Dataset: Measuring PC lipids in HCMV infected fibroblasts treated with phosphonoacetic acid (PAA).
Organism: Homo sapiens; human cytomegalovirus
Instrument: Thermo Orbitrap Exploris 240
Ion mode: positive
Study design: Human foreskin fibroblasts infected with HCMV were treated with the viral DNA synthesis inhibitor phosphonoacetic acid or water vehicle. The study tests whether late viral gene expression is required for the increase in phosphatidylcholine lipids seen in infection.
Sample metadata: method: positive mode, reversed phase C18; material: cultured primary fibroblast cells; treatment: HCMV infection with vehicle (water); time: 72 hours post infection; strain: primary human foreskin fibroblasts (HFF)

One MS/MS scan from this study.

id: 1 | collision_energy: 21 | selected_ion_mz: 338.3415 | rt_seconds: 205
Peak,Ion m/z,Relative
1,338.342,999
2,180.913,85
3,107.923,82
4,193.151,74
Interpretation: Ion formula probably C22H44NO+. Possibly formed in the source.
